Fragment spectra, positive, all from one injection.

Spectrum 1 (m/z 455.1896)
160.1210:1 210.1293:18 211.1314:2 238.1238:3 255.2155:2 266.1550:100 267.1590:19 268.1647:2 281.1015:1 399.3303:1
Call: No annotation. Retention 318 s.

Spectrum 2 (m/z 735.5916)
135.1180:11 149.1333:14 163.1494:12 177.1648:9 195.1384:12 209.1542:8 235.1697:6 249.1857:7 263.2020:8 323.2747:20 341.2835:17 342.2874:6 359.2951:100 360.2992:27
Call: Tentative composition C48H79O5+. Another ion of the same compound would help confirm this. Retention 411 s.

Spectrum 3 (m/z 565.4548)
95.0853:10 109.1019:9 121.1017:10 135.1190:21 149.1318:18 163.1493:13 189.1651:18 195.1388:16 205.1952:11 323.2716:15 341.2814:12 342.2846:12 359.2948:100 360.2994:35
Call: Fragments with one fitting formula: 163.1493 C12H19+, 121.1017 C9H13+, 109.1019 C8H13+. Retention 414 s.

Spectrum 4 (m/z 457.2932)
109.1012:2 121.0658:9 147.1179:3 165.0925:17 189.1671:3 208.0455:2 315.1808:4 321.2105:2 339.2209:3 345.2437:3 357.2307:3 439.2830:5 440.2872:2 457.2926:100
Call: Fragments with one fitting formula: 147.1179 C11H15+, 121.0658 C8H9O+, 109.1012 C8H13+. Retention 425 s.

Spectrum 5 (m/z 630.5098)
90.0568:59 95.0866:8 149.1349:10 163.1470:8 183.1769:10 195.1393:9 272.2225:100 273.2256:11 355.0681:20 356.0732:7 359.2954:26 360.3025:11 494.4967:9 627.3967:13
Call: Tentative composition C39H68NO5+. Retention 566 s.

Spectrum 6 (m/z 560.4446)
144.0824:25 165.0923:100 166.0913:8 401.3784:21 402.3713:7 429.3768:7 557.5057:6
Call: Fragments with one fitting formula: 144.0824 C10H10N+. Candidate ion formulas, none certain: C33H58N3O4+ (score 0.08, explains 83%). Retention 647 s.

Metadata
Organism: Homo sapiens
MS platform: maXis
Preparation in this study: Feces extracted in 50% MeOH with sulfamethazine, diluted 10x, C18 reversed-phase UHPLC on a Bruker maXis Impact QTOF.
Run details: clinical group: HIV infection with opioid and methamphetamine addiction; method: C18 RP-UHPLC, Bruker maXis Impact; extract: 50% methanol; treatment: with buffer; material: feces
Project: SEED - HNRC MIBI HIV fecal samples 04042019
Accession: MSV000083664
